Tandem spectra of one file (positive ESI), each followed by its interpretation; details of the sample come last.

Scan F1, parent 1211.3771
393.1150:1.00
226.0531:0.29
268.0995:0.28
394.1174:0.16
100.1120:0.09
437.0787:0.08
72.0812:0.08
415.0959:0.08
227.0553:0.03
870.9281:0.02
Small ions: 100.1120 C6H14N+, 72.0812 C4H10N+. No confident formula. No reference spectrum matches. Retention time: 200 s.

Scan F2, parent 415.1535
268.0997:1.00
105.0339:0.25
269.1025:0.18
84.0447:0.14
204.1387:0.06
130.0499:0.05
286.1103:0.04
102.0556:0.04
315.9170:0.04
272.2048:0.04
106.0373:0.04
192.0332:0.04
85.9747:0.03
Likely formula C18H26N2O7S ([M+H]+, ion C18H27N2O7S+). Class: Carboxylic acids and derivatives. Retention time: 224 s.
Candidates for C18H26N2O7S [M+H]+, with the chance of each: 2-[[4-(dipropylsulfamoyl)benzoyl]amino]pentanedioic acid, CCCN(CCC)S(=O)(=O)c1ccc(C(=O)NC(CCC(=O)O)C(=O)O)cc1 (46%) | none of these (54%)
Peak formulas, by exact mass: 286.1103 C13H20NO4S+ | 268.0997 C13H18NO3S+ | 204.1387 C13H18NO+ | 130.0499 C5H8NO3+ | 105.0339 C7H5O+ | 84.0447 C4H6NO+

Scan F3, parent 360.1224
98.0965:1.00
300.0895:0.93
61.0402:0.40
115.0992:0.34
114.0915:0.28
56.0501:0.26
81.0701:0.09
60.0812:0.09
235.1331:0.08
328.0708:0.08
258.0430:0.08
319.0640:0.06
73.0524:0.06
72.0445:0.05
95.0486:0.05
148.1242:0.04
Small ions: 114.0915 C6H12NO+, 98.0965 C6H12N+, 81.0701 C6H9+, 60.0812 C3H10N+, 56.0501 C3H6N+. Candidate ion formulas, none certain: C14H22N3O6S+, score 0.11. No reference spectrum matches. Retention time: 203 s.

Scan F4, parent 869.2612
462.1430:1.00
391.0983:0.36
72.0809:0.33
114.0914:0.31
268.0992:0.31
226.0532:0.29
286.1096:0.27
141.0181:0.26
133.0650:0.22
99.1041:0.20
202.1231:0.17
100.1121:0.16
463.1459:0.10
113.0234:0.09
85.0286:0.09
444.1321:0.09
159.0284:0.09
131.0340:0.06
Small ions: 113.0234 C5H5O3+, 100.1121 C6H14N+, 85.0286 C4H5O2+, 72.0809 C4H10N+. No confident formula. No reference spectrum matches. Retention time: 211 s.

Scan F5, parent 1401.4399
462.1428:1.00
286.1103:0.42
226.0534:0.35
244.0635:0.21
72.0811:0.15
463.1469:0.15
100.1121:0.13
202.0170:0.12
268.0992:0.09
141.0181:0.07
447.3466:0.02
Small ions: 100.1121 C6H14N+, 72.0811 C4H10N+. No confident formula. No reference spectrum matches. Retention time: 216 s.

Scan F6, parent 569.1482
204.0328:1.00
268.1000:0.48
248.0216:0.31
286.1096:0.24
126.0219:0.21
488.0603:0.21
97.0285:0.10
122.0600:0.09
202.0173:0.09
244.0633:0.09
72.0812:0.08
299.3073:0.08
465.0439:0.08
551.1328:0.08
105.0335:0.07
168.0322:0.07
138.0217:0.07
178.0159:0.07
Small ions: 97.0285 C5H5O2+, 72.0812 C4H10N+. No confident formula. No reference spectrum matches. Retention time: 204 s.

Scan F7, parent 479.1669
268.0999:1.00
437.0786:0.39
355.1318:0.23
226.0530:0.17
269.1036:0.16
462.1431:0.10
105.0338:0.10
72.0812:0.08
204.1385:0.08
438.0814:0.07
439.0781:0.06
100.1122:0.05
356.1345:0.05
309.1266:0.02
[M+H]+ of C23H30N2O5S2, probably CCCN(CCC)S(=O)(=O)c1ccc(C(=O)Nc2sc3c(c2C(=O)OCC)CCC3)cc1. Retention time: 208 s.
Candidates for C23H30N2O5S2 [M+H]+, with the chance of each: CCCN(CCC)S(=O)(=O)c1ccc(C(=O)Nc2sc3c(c2C(=O)OCC)CCC3)cc1 (70%) | none of these (30%)
Peak formulas, by exact mass: 355.1318 C16H23N2O5S+ | 268.0999 C13H18NO3S+ | 226.0530 C10H12NO3S+ | 204.1385 C13H18NO+ | 105.0338 C7H5O+ benzoyl | 100.1122 C6H14N+ | 72.0812 C4H10N+

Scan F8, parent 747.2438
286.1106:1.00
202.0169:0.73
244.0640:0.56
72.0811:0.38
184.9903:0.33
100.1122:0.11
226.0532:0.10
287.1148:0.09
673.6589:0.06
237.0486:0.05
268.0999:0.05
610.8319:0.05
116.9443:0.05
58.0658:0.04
Small ions: 100.1122 C6H14N+, 72.0811 C4H10N+. No confident formula. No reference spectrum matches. Retention time: 217 s.

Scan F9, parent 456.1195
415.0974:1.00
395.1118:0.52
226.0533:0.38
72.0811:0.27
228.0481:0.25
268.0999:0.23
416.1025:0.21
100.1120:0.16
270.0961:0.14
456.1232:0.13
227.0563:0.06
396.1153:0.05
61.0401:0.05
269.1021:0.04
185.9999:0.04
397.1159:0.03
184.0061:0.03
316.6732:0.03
Small ions: 100.1120 C6H14N+, 72.0811 C4H10N+. Candidate ion formulas, none certain: C20H23N3NaO6S+, score 0.12. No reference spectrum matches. Retention time: 199 s.

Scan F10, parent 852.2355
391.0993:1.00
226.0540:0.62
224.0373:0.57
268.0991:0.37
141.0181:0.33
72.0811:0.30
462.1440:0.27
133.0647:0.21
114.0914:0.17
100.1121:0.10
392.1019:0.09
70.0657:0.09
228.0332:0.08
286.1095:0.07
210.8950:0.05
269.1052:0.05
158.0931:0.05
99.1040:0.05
Small ions: 114.0914 C6H12NO+, 100.1121 C6H14N+, 72.0811 C4H10N+, 70.0657 C4H8N+. No confident formula. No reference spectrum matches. Retention time: 212 s.

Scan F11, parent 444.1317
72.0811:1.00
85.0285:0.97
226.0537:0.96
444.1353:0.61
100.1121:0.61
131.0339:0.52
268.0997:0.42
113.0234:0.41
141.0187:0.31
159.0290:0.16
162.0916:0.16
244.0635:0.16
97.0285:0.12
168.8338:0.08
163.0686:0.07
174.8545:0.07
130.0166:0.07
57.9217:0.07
Precursor loses C6H8O6 to 268.0997. Small ions: 141.0187 C6H5O4+, 113.0234 C5H5O3+, 100.1121 C6H14N+, 97.0285 C5H5O2+, 85.0285 C4H5O2+, 72.0811 C4H10N+. Candidate ion formulas, none certain: C19H26NO9S+, score 0.30; C22H23ClN3O5+, score 0.14. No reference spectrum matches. Retention time: 211 s.

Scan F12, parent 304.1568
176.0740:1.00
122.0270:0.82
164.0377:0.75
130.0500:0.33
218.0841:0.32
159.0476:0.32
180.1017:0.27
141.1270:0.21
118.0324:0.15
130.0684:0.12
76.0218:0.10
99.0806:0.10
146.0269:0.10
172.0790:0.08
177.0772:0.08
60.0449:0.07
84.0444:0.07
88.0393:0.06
Likely formula C14H25NO4S ([M+H]+, ion C14H26NO4S+). Class: Carboxylic acids and derivatives. Retention time: 199 s.
Peak formulas, by exact mass: 218.0841 C9H16NO3S+ (C5H10O lost) | 180.1017 C10H14NO2+ | 176.0740 C7H14NO2S+ | 172.0790 C8H14NOS+ | 164.0377 C5H10NO3S+ | 159.0476 C7H11O2S+ | 146.0269 C5H8NO2S+ | 141.1270 C9H17O+ | 130.0684 C6H12NS+ | 130.0500 C5H8NO3+ | 122.0270 C3H8NO2S+ | 118.0324 C4H8NOS+ | 99.0806 C6H11O+ | 88.0393 C3H6NO2+ | 84.0444 C4H6NO+ | 76.0218 C2H6NS+ | 60.0449 C2H6NO+

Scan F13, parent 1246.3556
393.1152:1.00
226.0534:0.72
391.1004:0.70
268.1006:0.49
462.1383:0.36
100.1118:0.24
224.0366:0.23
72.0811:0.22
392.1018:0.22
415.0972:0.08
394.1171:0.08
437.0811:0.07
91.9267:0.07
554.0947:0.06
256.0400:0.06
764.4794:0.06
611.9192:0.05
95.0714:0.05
Small ions: 100.1118 C6H14N+, 72.0811 C4H10N+. No confident formula. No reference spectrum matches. Retention time: 207 s.

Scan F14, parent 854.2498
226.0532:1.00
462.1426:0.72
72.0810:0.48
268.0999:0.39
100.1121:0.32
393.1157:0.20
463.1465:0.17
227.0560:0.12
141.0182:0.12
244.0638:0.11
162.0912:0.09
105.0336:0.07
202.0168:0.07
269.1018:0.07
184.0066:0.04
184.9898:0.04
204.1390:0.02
Small ions: 100.1121 C6H14N+, 72.0810 C4H10N+. No confident formula. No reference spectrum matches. Retention time: 206 s.

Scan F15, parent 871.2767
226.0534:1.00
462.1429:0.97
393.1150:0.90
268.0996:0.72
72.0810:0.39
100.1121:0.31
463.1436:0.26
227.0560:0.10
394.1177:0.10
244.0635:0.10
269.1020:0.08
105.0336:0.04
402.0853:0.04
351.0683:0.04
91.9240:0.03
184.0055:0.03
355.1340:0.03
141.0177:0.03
Small ions: 100.1121 C6H14N+, 72.0810 C4H10N+. No confident formula. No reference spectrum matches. Retention time: 207 s.

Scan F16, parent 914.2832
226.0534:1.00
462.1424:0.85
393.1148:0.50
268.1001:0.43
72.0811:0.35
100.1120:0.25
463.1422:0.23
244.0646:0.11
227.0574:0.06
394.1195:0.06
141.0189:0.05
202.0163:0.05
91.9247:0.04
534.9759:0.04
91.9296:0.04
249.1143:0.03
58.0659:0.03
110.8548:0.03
Small ions: 141.0189 C6H5O4+, 100.1120 C6H14N+, 72.0811 C4H10N+. No confident formula. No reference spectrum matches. Retention time: 207 s.

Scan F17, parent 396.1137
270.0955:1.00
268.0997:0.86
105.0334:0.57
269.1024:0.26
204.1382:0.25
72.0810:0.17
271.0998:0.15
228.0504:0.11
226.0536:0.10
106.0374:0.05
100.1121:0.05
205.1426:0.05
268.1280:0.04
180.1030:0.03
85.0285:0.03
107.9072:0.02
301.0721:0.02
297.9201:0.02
Small ions: 100.1121 C6H14N+, 72.0810 C4H10N+. No confident formula. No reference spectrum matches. Retention time: 199 s.

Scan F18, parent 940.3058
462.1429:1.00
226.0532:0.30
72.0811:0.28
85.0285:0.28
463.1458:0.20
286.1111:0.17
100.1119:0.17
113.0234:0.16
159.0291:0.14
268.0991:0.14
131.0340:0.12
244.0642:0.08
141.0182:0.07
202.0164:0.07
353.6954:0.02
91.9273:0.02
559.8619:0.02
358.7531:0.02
Small ions: 113.0234 C5H5O3+, 100.1119 C6H14N+, 85.0285 C4H5O2+, 72.0811 C4H10N+. No confident formula. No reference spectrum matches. Retention time: 211 s.

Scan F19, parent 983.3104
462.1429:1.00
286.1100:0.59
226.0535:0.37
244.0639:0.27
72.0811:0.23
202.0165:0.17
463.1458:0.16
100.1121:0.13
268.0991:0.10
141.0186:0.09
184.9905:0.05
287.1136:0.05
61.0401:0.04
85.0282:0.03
Small ions: 141.0186 C6H5O4+, 100.1121 C6H14N+, 72.0811 C4H10N+. No confident formula. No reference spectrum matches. Retention time: 216 s.

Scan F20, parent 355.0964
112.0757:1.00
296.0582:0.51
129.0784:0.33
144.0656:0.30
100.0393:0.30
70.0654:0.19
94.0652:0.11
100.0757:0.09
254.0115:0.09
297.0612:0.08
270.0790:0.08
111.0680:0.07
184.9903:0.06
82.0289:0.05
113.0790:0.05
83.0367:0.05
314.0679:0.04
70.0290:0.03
Small ions: 144.0656 C6H10NO3+, 100.0393 C4H6NO2+, 94.0652 C6H8N+, 70.0654 C4H8N+. Candidate ion formulas, none certain: C15H19N2O6S+, score 0.16. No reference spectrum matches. Retention time: 210 s.

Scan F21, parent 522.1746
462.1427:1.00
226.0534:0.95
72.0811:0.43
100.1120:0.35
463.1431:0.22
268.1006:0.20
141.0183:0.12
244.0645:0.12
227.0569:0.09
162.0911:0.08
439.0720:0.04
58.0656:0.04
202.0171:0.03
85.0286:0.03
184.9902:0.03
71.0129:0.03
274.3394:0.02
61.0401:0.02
Small ions: 100.1120 C6H14N+, 72.0811 C4H10N+. Candidate ion formulas, none certain: C20H32N3O11S+, score 0.17. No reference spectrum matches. Retention time: 208 s.

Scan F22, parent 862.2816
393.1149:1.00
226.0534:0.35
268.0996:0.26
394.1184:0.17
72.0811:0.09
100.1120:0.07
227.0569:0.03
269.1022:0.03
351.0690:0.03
Small ions: 100.1120 C6H14N+, 72.0811 C4H10N+. No confident formula. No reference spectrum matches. Retention time: 199 s.

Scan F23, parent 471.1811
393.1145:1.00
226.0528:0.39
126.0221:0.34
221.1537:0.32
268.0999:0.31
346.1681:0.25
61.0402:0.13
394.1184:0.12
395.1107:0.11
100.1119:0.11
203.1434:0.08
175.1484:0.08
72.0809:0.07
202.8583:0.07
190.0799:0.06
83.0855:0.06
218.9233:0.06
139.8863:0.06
Small ions: 100.1119 C6H14N+, 83.0855 C6H11+, 72.0809 C4H10N+. No confident formula. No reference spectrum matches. Retention time: 205 s.

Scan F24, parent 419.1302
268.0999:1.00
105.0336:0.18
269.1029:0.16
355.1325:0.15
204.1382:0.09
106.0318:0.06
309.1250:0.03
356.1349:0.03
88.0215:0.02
Candidate ion formulas, none certain: C17H27N2O6S2+, score 0.28; C20H24ClN4O2S+, score 0.11. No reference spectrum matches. Retention time: 209 s.

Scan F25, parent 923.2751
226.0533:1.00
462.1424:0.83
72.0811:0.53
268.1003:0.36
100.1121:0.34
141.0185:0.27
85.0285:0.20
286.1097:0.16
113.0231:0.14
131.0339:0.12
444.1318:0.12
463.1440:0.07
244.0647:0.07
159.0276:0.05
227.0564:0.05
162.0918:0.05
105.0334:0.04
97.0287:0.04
The ion at 462.1424 would be the monomer if this is a proton-bound dimer. Small ions: 113.0231 C5H5O3+, 100.1121 C6H14N+, 85.0285 C4H5O2+, 72.0811 C4H10N+. No confident formula. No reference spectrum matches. Retention time: 212 s.

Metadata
Organism: Rattus norvegicus
Mass spectrometer: Q Exactive
Study design: Rat plasma and urine were profiled by untargeted LC-MS/MS to study gut microbiome metabolites that are cleared by renal organic anion transporters. The runs include plasma and urine samples from rats, blanks, standard mixes, resuspension solvent and wash runs.
Preparation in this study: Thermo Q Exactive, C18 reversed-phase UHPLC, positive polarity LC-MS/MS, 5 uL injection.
Method: C18 RP-UHPLC, Q Exactive, positive mode
Material: urine
